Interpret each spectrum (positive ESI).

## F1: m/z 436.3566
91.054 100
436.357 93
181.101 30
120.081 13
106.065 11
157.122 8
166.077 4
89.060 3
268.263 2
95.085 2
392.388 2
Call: Fragment formulas: 181.101 C14H13+, 120.081 C8H10N+, 106.065 C7H8N+, 91.054 C7H7+. [M+H]+ of C30H45NO; a weak lead is N,N-dibenzylhexadecanamide, CCCCCCCCCCCCCCCC(=O)N(Cc1ccccc1)Cc1ccccc1 or something close to it. tR 653 s.
Ranked candidates for C30H45NO [M+H]+: N,N-dibenzylhexadecanamide, CCCCCCCCCCCCCCCC(=O)N(Cc1ccccc1)Cc1ccccc1, p=39%; other, p=61%

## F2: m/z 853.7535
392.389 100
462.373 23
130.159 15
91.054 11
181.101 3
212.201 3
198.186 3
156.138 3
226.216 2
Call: Low-mass fragments fit 130.159 C8H20N+, 91.054 C7H7+. tR 660 s.

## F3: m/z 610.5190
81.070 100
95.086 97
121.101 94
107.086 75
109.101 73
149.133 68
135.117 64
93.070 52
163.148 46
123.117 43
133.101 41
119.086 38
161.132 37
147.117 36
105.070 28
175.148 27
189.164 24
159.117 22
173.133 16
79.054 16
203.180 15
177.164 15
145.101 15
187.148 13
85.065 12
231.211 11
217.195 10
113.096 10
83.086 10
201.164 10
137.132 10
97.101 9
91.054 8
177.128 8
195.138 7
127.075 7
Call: Fragments: 95.086 C7H11+, 81.070 C6H9+. Ion C40H68NO3+, likely [M+NH4]+ of C40H64O3; structure open. tR 660 s.

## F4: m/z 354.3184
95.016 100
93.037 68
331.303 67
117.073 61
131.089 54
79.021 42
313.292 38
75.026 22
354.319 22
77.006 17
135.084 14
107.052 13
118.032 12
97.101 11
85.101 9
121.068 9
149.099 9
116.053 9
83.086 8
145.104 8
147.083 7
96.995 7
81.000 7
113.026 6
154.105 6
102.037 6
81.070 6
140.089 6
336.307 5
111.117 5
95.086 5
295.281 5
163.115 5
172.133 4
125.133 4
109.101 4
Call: Low-mass fragments fit 97.101 C7H13+, 85.101 C6H13+, 83.086 C6H11+. tR 661 s.

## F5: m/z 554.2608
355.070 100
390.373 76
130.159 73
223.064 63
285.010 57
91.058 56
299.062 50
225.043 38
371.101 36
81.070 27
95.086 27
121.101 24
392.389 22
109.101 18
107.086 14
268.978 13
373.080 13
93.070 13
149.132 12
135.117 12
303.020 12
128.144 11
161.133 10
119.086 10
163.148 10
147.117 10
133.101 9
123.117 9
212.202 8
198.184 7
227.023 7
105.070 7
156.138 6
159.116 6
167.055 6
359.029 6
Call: Low-mass fragments fit 130.159 C8H20N+, 95.086 C7H11+, 81.070 C6H9+. tR 661 s.

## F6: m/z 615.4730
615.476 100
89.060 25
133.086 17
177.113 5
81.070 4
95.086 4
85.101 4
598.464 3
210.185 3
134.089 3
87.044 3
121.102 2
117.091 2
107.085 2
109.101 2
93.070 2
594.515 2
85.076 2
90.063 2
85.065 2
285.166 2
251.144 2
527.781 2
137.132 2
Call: Ion formula probably C40H64NaO3+. Another ion of the same compound would help confirm this. tR 666 s.

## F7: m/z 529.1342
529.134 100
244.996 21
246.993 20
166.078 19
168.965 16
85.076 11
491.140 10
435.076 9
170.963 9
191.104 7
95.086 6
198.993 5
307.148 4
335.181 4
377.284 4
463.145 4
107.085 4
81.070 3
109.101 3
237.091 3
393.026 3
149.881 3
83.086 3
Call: Low-mass fragments fit 95.086 C7H11+, 85.076 C4H9N2+, 81.070 C6H9+. tR 671 s.

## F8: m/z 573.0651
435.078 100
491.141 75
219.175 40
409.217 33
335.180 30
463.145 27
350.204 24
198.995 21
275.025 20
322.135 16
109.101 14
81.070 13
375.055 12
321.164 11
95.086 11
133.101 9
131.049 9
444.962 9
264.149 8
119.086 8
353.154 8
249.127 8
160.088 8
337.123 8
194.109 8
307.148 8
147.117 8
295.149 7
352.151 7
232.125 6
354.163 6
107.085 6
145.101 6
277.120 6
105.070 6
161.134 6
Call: Low-mass fragments fit 109.101 C8H13+, 95.086 C7H11+, 81.070 C6H9+. tR 674 s.

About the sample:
Source given for the study: environmental samples
Instrument: Q Exactive
Run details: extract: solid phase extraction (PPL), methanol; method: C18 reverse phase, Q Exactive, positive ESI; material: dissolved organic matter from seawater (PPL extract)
Data set: Lab ETNP 2017 and 2018
